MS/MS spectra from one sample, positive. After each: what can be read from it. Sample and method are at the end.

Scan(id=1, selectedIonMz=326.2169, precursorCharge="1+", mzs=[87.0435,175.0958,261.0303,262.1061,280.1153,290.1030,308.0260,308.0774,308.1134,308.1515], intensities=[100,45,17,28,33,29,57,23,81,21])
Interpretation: Ion formula probably C14H32NO7+. This scan alone may not settle the call. RT 144 s.

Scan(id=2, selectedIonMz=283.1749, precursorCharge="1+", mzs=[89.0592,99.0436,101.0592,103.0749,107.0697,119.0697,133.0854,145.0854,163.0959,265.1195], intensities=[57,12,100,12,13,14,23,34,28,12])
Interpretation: Ranked ion formulas (unconfirmed): C12H27O7+ 0.84. Top candidate: [M+H]+ of C12H26O7. If C12H27O7+: main product ions: 163.0959 C7H15O4+, 145.0854 C7H13O3+, 119.0697 C5H11O3+, 107.0697 C4H11O3+, 103.0749 C5H11O2+, 101.0592 C5H9O2+, 99.0436 C5H7O2+, 89.0592 C4H9O2+. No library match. RT 147 s.

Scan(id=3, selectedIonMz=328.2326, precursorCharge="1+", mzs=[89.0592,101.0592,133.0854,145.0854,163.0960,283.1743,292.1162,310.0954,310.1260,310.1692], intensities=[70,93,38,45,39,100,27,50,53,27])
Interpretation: C14H34NO7+; most likely C14H30O7 as [M+NH4]+. No structure assigned. This scan alone may not settle the call. RT 147 s.
Peak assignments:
  89.0592 C4H9O2+
  101.0592 C5H9O2+
  145.0854 C7H13O3+
  163.0960 C7H15O4+
  283.1743 C12H27O7+

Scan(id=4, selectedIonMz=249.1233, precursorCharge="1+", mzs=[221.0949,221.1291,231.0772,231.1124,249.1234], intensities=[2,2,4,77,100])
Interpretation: C13H17N2O3+; most likely C13H16N2O3 as [M+H]+. No structure assigned. RT 151 s.
Chance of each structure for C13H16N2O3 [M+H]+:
  CC1=C(N2CC2)C(=O)C(CCO)=C(N2CC2)C1=O (7%)
  Cc1c(CO)c2c(n1C)C(=O)C=C(N(C)C)C2=O (7%)
  something else (86%)
Peak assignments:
  231.1124 C13H15N2O2+
  249.1234 C13H17N2O3+ precursor

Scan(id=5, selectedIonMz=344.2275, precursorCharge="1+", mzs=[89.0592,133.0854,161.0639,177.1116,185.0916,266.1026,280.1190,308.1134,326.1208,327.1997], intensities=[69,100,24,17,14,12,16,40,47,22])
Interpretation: [M+NH4]+ of C14H30O8; best candidate, uncertain: heptaethylene glycol, OCCOCCOCCOCCOCCOCCOCCO. RT 155 s.
Chance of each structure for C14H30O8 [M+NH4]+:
  heptaethylene glycol, OCCOCCOCCOCCOCCOCCOCCO (63%)
  something else (37%)
Peak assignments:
  89.0592 C4H9O2+
  177.1116 C8H17O4+
  327.1997 C14H31O8+

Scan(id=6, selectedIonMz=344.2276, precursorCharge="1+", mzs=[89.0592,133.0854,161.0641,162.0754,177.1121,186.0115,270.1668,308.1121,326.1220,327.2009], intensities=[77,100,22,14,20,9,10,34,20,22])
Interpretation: [M+NH4]+ of C14H30O8; best candidate, uncertain: heptaethylene glycol, OCCOCCOCCOCCOCCOCCOCCO. RT 157 s.
Chance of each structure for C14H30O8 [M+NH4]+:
  heptaethylene glycol, OCCOCCOCCOCCOCCOCCOCCO (64%)
  something else (36%)
Peak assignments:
  89.0592 C4H9O2+
  162.0754 C6H12NO4+
  177.1121 C8H17O4+
  327.2009 C14H31O8+

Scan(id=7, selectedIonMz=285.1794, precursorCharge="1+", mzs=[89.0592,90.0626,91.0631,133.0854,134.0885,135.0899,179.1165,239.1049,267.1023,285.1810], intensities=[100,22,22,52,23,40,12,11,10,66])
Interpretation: Fragments with one fitting formula: 89.0592 C4H9O2+. Formula: undetermined. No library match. RT 158 s.

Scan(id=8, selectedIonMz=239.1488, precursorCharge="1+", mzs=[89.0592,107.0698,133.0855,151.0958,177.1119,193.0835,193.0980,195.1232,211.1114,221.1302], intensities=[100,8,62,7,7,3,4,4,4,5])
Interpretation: [M+H]+ of C10H22O6; best candidate, uncertain: pentaethylene glycol, OCCOCCOCCOCCOCCO. RT 159 s.
Chance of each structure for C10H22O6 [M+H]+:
  pentaethylene glycol, OCCOCCOCCOCCOCCO (60%)
  something else (40%)
Peak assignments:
  89.0592 C4H9O2+
  107.0698 C4H11O3+
  151.0958 C6H15O4+
  177.1119 C8H17O4+

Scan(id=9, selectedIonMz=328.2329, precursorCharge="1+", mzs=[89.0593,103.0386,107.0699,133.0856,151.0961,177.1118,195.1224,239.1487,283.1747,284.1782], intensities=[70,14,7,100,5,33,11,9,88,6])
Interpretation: [M+NH4]+ of C14H30O7; best candidate, uncertain: CCOCCOCCOCCOCCOCCOCCO. RT 160 s.
Chance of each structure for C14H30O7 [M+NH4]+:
  CCOCCOCCOCCOCCOCCOCCO (62%)
  something else (38%)
Peak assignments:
  89.0593 C4H9O2+
  103.0386 C4H7O3+
  107.0699 C4H11O3+
  151.0961 C6H15O4+
  177.1118 C8H17O4+
  195.1224 C8H19O5+
  239.1487 C10H23O6+
  283.1747 C12H27O7+

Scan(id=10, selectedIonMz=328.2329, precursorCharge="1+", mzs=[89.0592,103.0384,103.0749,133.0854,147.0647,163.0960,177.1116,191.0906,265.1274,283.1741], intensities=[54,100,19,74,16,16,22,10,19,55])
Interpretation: C14H34NO7+; most likely C14H30O7 as [M+NH4]+. No structure assigned. RT 162 s.
Peak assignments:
  89.0592 C4H9O2+
  103.0384 C4H7O3+
  103.0749 C5H11O2+
  147.0647 C6H11O4+
  163.0960 C7H15O4+
  177.1116 C8H17O4+
  283.1741 C12H27O7+

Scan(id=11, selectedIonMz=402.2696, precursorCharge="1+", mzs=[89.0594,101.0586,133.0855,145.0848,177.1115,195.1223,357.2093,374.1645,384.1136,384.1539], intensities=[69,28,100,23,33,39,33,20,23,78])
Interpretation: C17H40NO9+; most likely C17H36O9 as [M+NH4]+. No structure assigned. RT 165 s.
Peak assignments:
  89.0594 C4H9O2+
  101.0586 C5H9O2+
  145.0848 C7H13O3+
  177.1115 C8H17O4+
  195.1223 C8H19O5+
  357.2093 C15H33O9+

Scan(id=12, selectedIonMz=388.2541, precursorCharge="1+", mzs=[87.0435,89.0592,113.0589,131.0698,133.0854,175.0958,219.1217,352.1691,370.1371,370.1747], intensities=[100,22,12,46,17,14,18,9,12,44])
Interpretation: Ion formula probably C16H38NO9+. RT 167 s.
Chance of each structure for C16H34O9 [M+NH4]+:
  Octaethylene glycol, OCCOCCOCCOCCOCCOCCOCCOCCO (30%)
  COC(COCCOCCOCCOCCOCCOCCO)OC (20%)
  something else (50%)
Peak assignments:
  87.0435 C4H7O2+
  89.0592 C4H9O2+
  113.0589 C6H9O2+
  131.0698 C6H11O3+
  175.0958 C8H15O4+

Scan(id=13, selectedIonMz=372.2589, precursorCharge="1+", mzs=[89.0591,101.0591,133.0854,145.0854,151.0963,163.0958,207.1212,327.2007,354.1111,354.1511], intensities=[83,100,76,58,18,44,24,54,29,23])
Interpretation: C16H38NO8+; most likely C16H34O8 as [M+NH4]+. No structure assigned. RT 168 s.
Peak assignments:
  89.0591 C4H9O2+
  101.0591 C5H9O2+
  145.0854 C7H13O3+
  151.0963 C6H15O4+
  163.0958 C7H15O4+
  327.2007 C14H31O8+

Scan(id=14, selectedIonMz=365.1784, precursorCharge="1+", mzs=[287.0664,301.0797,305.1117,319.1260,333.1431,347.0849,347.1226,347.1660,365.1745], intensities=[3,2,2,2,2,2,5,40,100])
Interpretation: Precursor loses H2O to 347.1660. Ranked ion formulas (unconfirmed): C21H22FN4O+ 0.16. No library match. RT 169 s.

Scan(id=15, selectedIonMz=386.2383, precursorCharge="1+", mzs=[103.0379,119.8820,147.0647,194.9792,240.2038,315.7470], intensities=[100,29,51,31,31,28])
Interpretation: Ion formula probably C16H36NO9+. RT 174 s.
Chance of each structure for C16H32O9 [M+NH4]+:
  CC1OC(OCC(O)C(O)C(O)C(O)CC(C)(C)C)C(O)C(O)C1O (11%)
  something else (89%)
Peak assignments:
  103.0379 C4H7O3+
  147.0647 C6H11O4+

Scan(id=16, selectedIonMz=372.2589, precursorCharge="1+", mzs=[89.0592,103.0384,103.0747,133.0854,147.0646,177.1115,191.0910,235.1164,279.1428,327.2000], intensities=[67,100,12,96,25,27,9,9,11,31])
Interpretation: C16H38NO8+; most likely C16H34O8 as [M+NH4]+. No structure assigned. RT 182 s.
Chance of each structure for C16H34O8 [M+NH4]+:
  CCOCCOCCOCCOCCOCCOCCOCCO (13%)
  something else (87%)
Peak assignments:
  89.0592 C4H9O2+
  103.0384 C4H7O3+
  103.0747 C5H11O2+
  147.0646 C6H11O4+
  177.1115 C8H17O4+
  191.0910 C8H15O5+
  327.2000 C14H31O8+

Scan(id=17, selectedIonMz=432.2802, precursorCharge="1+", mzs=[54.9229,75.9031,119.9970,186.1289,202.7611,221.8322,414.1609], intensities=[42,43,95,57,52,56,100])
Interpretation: Ion formula C18H42NO10+; adduct and structure open. This scan alone may not settle the call. RT 188 s.

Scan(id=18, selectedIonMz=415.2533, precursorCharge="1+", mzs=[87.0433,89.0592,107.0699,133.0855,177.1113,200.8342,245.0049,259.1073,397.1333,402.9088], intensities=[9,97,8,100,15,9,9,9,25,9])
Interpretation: [M+H]+ of C18H38O10, probably Nonaethylene glycol, OCCOCCOCCOCCOCCOCCOCCOCCOCCO. This scan alone may not settle the call. RT 189 s.
Chance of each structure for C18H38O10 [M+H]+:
  Nonaethylene glycol, OCCOCCOCCOCCOCCOCCOCCOCCOCCO (76%)
  something else (24%)
Peak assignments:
  87.0433 C4H7O2+
  89.0592 C4H9O2+ (piece *CCOCCO)
  107.0699 C4H11O3+ (piece *OCCOCCO)
  177.1113 C8H17O4+ (piece *CCOCCOCCOCCO)

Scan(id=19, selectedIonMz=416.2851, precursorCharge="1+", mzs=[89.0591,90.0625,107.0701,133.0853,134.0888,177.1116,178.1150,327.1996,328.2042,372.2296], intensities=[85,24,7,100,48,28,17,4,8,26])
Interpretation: C18H42NO9+; most likely C18H38O9 as [M+NH4]+. No structure assigned. Class: Organooxygen compounds. RT 192 s.
Chance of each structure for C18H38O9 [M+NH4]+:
  3,6,9,12,15,18,21,24-octaoxahexacosan-1-ol, CCOCCOCCOCCOCCOCCOCCOCCOCCO (48%)
  OCCOCCOCCOCCCCOCCOCCOCCOCCO (6%)
  something else (46%)
Peak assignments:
  89.0591 C4H9O2+
  107.0701 C4H11O3+
  177.1116 C8H17O4+

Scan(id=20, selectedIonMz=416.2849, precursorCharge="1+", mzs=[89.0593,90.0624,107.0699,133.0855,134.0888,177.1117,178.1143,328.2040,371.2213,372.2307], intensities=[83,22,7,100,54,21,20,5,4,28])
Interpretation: C18H42NO9+; most likely C18H38O9 as [M+NH4]+. No structure assigned. Class: Organooxygen compounds. RT 194 s.
Chance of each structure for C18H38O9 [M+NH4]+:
  3,6,9,12,15,18,21,24-octaoxahexacosan-1-ol, CCOCCOCCOCCOCCOCCOCCOCCOCCO (48%)
  OCCOCCOCCOCCCCOCCOCCOCCOCCO (6%)
  something else (46%)
Peak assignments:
  89.0593 C4H9O2+
  107.0699 C4H11O3+
  177.1117 C8H17O4+

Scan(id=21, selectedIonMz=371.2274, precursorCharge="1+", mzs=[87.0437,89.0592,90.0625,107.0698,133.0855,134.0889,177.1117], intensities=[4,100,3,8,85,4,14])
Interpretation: [M+H]+ of C16H34O9; best candidate, uncertain: Octaethylene glycol, OCCOCCOCCOCCOCCOCCOCCOCCO. RT 197 s.
Chance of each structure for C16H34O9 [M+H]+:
  Octaethylene glycol, OCCOCCOCCOCCOCCOCCOCCOCCO (57%)
  something else (43%)
Peak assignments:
  89.0592 C4H9O2+
  107.0698 C4H11O3+
  177.1117 C8H17O4+

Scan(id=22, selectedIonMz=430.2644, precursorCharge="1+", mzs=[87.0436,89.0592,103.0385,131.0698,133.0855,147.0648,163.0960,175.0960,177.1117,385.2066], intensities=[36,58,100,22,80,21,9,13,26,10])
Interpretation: [M+NH4]+ of C18H36O10; best candidate, uncertain: CCOC(=O)COCCOCCOCCOCCOCCOCCOCCO. Class: Carboxylic acids and derivatives. RT 197 s.
Chance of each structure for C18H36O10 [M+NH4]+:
  CCOC(=O)COCCOCCOCCOCCOCCOCCOCCO (69%)
  COC(=O)CCOCCOCCOCCOCCOCCOCCOCCO (5%)
  something else (26%)
Peak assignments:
  87.0436 C4H7O2+
  89.0592 C4H9O2+
  103.0385 C4H7O3+
  131.0698 C6H11O3+
  147.0648 C6H11O4+
  163.0960 C7H15O4+
  175.0960 C8H15O4+
  177.1117 C8H17O4+
  385.2066 C16H33O10+

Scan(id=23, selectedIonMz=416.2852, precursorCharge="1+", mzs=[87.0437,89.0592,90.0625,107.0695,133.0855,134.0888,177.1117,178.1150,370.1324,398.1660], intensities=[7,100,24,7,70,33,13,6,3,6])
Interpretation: C18H42NO9+; most likely C18H38O9 as [M+NH4]+. No structure assigned. RT 205 s.
Chance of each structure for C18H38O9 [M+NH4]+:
  3,6,9,12,15,18,21,24-octaoxahexacosan-1-ol, CCOCCOCCOCCOCCOCCOCCOCCOCCO (48%)
  OCCOCCOCCOCCCCOCCOCCOCCOCCO (6%)
  something else (46%)
Peak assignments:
  87.0437 C4H7O2+
  89.0592 C4H9O2+
  107.0695 C4H11O3+
  177.1117 C8H17O4+

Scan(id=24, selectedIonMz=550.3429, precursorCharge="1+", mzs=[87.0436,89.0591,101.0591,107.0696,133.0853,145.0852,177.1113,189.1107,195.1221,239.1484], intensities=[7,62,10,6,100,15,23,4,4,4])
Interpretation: Tentatively OCCOCCOCCOCC(COCCOCCO)(COCCOCCO)COCCOCCO or a related isomer (C23H48O13, [M+NH4]+). RT 217 s.
Peak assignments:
  87.0436 C4H7O2+
  89.0591 C4H9O2+
  101.0591 C5H9O2+
  107.0696 C4H11O3+
  145.0852 C7H13O3+
  177.1113 C8H17O4+
  195.1221 C8H19O5+

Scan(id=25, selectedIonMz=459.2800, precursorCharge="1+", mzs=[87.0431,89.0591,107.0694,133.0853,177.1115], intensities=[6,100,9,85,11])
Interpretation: [M+H]+ of C20H42O11, probably decaethylene glycol, OCCOCCOCCOCCOCCOCCOCCOCCOCCOCCO. RT 218 s.
Chance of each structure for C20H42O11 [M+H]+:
  decaethylene glycol, OCCOCCOCCOCCOCCOCCOCCOCCOCCOCCO (71%)
  something else (29%)
Peak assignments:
  87.0431 C4H7O2+
  89.0591 C4H9O2+ (piece *CCOCCO)
  107.0694 C4H11O3+ (piece *OCCOCCO)
  177.1115 C8H17O4+ (piece *CCOCCOCCOCCO)

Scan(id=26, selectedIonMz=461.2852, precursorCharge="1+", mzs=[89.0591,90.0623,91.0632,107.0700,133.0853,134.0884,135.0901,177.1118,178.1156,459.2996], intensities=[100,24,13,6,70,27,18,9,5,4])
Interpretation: Fragments with one fitting formula: 107.0700 C4H11O3+, 89.0591 C4H9O2+. Ranked ion formulas (unconfirmed): C22H41N2O8+ 0.18. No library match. RT 220 s.

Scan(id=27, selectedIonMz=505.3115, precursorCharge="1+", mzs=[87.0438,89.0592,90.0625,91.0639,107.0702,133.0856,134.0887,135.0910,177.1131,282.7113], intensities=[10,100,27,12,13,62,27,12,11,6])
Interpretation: [M+H]+ of C22H46O12; best candidate, uncertain: undecaethylene glycol, OCCOCCOCCOCCOCCOCCOCCOCCOCCOCCOCCO. The selected precursor is its M+2 isotope peak. RT 231 s.

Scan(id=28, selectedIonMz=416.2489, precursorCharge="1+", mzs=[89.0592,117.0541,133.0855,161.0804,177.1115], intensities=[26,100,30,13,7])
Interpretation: [M+NH4]+ of C17H34O10, probably COC(=O)COCCOCCOCCOCCOCCOCCOCCO. RT 234 s.
Chance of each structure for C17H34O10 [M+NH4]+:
  COC(=O)COCCOCCOCCOCCOCCOCCOCCO (70%)
  O=C(O)CCOCCOCCOCCOCCOCCOCCOCCO (4%)
  something else (26%)
Peak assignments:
  89.0592 C4H9O2+ (piece *CCOCCO)
  117.0541 C5H9O3+
  161.0804 C7H13O4+
  177.1115 C8H17O4+ (piece *CCOCCOCCOCCO)

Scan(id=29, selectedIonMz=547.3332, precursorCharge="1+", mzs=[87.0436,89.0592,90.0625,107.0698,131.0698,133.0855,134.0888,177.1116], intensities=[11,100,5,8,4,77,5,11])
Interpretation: [M+H]+ of C24H50O13, probably dodecaethylene glycol, OCCOCCOCCOCCOCCOCCOCCOCCOCCOCCOCCOCCO. Class: Organooxygen compounds. RT 241 s.
Chance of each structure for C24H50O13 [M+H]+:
  dodecaethylene glycol, OCCOCCOCCOCCOCCOCCOCCOCCOCCOCCOCCOCCO (84%)
  something else (16%)
Peak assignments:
  87.0436 C4H7O2+
  89.0592 C4H9O2+ (piece *CCOCCO)
  107.0698 C4H11O3+ (piece *OCCOCCO)
  177.1116 C8H17O4+ (piece *CCOCCOCCOCCO)

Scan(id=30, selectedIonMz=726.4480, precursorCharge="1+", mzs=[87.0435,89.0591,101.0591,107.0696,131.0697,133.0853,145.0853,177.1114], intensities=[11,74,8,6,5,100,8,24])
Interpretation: C31H68NO17+; most likely C31H64O17 as [M+NH4]+. No structure assigned. RT 251 s.
Chance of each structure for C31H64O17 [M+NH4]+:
  OCCOCCOCCOCCOCCOCCOCCOCC(O)COCCOCCOCCOCCOCCOCCOCCO (in silico) (7%)
  OCCOCCOCCOCCOCCOCCOCCOCCOCC(O)COCCOCCOCCOCCOCCOCCO (in silico) (3%)
  something else (90%)
Peak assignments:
  87.0435 C4H7O2+
  89.0591 C4H9O2+
  101.0591 C5H9O2+
  107.0696 C4H11O3+
  131.0697 C6H11O3+
  145.0853 C7H13O3+
  177.1114 C8H17O4+

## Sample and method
Source given for the study: environmental samples
Acquired on: LTQ Orbitrap Elite
Sample: material: seawater or river water, PPL solid-phase extract
Study: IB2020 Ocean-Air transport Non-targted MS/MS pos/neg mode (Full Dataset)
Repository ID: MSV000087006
